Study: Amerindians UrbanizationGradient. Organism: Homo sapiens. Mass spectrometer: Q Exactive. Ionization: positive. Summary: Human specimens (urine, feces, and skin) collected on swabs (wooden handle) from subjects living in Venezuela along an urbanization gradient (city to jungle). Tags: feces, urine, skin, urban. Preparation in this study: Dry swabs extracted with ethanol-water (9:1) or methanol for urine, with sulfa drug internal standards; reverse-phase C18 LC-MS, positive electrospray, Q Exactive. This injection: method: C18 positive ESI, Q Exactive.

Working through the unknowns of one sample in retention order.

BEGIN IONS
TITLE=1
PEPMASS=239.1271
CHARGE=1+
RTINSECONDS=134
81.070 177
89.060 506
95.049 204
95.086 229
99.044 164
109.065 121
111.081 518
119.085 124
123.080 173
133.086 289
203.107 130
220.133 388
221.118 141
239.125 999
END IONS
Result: Losses from the precursor: H2O to 221.118, 2 H2O to 203.107. Fragments with one fitting formula: 119.085 C9H11+, 95.086 C7H11+, 89.060 C4H9O2+, 81.070 C6H9+. Commonly read as 89.060 (polyethylene glycol unit), though other structures fit.

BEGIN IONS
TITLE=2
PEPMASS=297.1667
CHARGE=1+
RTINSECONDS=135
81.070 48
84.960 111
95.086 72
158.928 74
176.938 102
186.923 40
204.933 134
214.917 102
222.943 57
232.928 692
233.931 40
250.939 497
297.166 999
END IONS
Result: Reads as inorganic or metal-containing ion. Confidence 0.80.

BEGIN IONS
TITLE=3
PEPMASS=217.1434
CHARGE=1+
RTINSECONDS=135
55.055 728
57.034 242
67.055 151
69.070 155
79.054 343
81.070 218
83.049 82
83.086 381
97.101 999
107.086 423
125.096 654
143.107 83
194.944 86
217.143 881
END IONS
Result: Tentatively the lipid MG 8:0;O (C11H22O5, [M+H-H2O]+). Confidence 0.67.

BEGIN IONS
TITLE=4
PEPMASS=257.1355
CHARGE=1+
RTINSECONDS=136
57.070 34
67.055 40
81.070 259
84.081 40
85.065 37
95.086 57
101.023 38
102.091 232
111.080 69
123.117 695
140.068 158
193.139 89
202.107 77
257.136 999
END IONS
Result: Ion C11H22NaO5+, likely [M+Na]+ of C11H22O5; structure open. Another ion of the same compound would help confirm this. Confidence 0.86.

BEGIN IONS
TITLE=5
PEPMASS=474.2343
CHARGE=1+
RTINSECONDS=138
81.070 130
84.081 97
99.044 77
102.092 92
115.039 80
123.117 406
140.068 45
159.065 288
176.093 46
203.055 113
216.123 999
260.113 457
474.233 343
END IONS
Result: Tentative composition C22H36NO10+. Confidence 0.70.

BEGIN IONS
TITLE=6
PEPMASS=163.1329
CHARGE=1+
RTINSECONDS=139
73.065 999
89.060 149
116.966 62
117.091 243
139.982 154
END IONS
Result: Losses from the precursor: C2H6O to 117.091. [M+H]+ of C8H18O3, probably Diethylene glycol diethyl ether, CCOCCOCCOCC. Confidence 0.78.
Possible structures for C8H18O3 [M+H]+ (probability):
78% Diethylene glycol diethyl ether, CCOCCOCCOCC
22% none of these

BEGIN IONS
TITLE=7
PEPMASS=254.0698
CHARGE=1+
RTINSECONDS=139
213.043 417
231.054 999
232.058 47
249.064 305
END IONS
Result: Reads as metal adduct ion. Confidence 0.73.

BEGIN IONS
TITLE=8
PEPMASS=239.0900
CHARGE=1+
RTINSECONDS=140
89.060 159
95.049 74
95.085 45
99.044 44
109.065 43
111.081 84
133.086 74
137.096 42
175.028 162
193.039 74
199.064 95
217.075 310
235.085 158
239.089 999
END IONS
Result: Fragments with one fitting formula: 95.085 C7H11+, 89.060 C4H9O2+. Commonly read as 89.060 (polyethylene glycol unit), though other structures fit.

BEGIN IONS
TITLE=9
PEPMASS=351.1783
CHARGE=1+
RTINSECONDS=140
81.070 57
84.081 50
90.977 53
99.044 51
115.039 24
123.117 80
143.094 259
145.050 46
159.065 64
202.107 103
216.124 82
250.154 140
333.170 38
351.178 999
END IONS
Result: Fragments with one fitting formula: 123.117 C9H15+, 115.039 C5H7O3+, 84.081 C5H10N+, 81.070 C6H9+. Commonly read as 84.081 (lysine or pipecolate immonium), though other structures fit.

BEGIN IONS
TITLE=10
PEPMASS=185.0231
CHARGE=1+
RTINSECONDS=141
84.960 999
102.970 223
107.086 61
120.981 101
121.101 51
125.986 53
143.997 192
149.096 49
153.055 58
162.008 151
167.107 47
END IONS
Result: Probably not a sample metabolite as such: calcium adduct ion, CaC5H9N2O3+. Confidence 0.93.

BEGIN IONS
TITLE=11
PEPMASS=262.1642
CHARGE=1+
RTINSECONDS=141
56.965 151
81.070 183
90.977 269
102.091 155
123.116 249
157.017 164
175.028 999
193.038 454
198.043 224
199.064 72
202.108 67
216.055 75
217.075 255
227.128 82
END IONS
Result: Fragments with one fitting formula: 123.116 C9H15+, 81.070 C6H9+.

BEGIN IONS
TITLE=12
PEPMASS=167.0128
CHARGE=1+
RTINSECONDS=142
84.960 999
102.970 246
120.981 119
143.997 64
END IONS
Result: Probably not a sample metabolite as such: calcium adduct ion, CaC5H7N2O2+. Confidence 0.89.

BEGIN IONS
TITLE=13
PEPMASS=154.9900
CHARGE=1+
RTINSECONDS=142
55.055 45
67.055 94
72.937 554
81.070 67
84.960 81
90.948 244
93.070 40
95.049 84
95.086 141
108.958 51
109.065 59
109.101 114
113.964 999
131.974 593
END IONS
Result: Reads as inorganic or metal-containing ion. Confidence 0.80.

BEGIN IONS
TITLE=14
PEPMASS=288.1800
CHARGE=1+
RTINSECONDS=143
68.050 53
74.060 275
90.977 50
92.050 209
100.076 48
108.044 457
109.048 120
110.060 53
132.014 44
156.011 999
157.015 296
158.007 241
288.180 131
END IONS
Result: Tentative composition C14H26NO5+. A better scan would help confirm this.

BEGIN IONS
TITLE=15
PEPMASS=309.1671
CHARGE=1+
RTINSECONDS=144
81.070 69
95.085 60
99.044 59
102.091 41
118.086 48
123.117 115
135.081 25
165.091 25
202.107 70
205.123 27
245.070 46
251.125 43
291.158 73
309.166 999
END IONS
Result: Losses from the precursor: H2O to 291.158. Tentative composition C15H26NaO5+. A better scan would help confirm this. Confidence 0.70.

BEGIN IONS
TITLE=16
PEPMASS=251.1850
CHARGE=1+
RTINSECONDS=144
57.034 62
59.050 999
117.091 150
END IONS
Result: Tentatively Tetrapropylene glycol, CC(O)COC(C)COC(C)COC(C)CO (C12H26O5, [M+H]+). Likely class: Organooxygen compounds. Confidence 0.53.
Possible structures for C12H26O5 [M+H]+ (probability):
53% Tetrapropylene glycol, CC(O)COC(C)COC(C)COC(C)CO
7% CC(O)COCC(C)OC(C)COCC(C)O
6% 1-[2-[2-(2-hydroxypropoxy)propoxy]propoxy]propan-2-ol, CC(O)COCC(C)OCC(C)OCC(C)O
4% 3-[3-[3-(3-hydroxypropoxy)propoxy]propoxy]propan-1-ol, OCCCOCCCOCCCOCCCO
30% none of these

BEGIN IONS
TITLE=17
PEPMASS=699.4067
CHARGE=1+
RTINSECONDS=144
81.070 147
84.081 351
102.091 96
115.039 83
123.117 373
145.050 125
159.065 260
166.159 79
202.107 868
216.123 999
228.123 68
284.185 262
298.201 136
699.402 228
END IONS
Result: Fragments with one fitting formula: 166.159 C11H20N+, 123.117 C9H15+, 115.039 C5H7O3+, 84.081 C5H10N+, 81.070 C6H9+. Commonly read as 84.081 (lysine or pipecolate immonium), though other structures fit.

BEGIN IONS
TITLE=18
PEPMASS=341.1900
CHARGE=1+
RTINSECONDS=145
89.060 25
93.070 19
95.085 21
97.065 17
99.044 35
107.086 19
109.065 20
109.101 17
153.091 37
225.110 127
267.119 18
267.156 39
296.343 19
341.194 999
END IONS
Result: Fragments with one fitting formula: 109.101 C8H13+, 107.086 C8H11+, 95.085 C7H11+, 93.070 C7H9+, 89.060 C4H9O2+. Commonly read as 89.060 (polyethylene glycol unit), though other structures fit.

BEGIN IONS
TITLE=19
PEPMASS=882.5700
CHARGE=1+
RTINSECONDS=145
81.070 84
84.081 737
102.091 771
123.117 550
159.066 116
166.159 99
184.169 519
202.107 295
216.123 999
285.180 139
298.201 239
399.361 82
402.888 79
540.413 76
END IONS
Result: Fragments with one fitting formula: 166.159 C11H20N+, 123.117 C9H15+, 84.081 C5H10N+, 81.070 C6H9+. Commonly read as 84.081 (lysine or pipecolate immonium), though other structures fit.

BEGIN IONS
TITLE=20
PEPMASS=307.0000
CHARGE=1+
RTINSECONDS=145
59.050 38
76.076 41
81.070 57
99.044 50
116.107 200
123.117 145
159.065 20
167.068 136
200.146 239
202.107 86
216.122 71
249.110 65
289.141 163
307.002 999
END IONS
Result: Fragments with one fitting formula: 81.070 C6H9+, 76.076 C3H10NO+, 59.050 C3H7O+.

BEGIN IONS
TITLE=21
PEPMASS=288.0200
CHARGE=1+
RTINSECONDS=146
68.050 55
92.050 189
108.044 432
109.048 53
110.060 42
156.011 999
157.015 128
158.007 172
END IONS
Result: Tentatively Cc1onc(NS(=O)(=O)c2ccc(N)cc2)c1Cl (C10H10ClN3O3S, [M+H]+). Confidence 0.67.
Possible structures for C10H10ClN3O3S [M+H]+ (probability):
67% Cc1onc(NS(=O)(=O)c2ccc(N)cc2)c1Cl
33% none of these

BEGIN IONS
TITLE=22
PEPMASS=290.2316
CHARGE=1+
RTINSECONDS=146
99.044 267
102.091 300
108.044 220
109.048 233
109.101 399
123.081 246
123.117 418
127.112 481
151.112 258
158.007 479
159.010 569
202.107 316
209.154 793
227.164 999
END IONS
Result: Composition C15H32NO4+; not identified further. A better scan would help confirm this. Confidence 0.90.

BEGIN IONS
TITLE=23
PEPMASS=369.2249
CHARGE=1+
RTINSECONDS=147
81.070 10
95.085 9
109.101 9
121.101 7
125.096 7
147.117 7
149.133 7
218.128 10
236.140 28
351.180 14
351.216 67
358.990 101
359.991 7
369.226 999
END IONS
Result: Losses from the precursor: H2O to 351.216. Tentative composition C18H34NaO6+. A better scan would help confirm this.

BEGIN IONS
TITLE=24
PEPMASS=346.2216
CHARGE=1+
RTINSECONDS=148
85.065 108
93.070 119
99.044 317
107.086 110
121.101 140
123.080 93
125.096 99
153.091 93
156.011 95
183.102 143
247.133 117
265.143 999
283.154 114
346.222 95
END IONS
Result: Ion C17H32NO6+, likely [M+NH4]+ of C17H28O6; structure open. A better scan would help confirm this. Confidence 0.83.

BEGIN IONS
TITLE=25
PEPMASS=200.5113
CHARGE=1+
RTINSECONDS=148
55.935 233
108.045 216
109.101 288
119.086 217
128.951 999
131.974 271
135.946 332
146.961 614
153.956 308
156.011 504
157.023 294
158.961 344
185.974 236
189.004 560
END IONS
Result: Reads as inorganic or metal-containing ion. Confidence 0.80.

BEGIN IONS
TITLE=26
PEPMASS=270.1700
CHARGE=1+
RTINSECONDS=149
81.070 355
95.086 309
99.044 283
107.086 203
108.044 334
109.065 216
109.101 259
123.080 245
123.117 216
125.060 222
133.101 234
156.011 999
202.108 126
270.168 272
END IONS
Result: Losses from the precursor: C5H8 to 202.108. Tentative composition C14H24NO4+. Confidence 0.63.

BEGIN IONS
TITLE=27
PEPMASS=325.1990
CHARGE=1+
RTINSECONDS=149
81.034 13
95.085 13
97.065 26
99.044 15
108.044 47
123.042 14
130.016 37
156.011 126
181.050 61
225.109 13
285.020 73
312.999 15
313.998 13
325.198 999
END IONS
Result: Fragments with one fitting formula: 95.085 C7H11+, 81.034 C5H5O+.

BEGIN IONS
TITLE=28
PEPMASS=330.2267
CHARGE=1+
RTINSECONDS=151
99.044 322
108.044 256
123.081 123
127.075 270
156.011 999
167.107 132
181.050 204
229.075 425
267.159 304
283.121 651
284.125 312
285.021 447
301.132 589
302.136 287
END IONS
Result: Tentative composition C17H32NO5+. Much of the strong signal is not assigned to this ion.

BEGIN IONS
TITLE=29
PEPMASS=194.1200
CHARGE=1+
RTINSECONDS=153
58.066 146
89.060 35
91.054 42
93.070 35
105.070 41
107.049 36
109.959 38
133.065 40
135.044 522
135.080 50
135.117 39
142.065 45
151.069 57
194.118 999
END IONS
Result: Fragments with one fitting formula: 89.060 C4H9O2+, 58.066 C3H8N+.
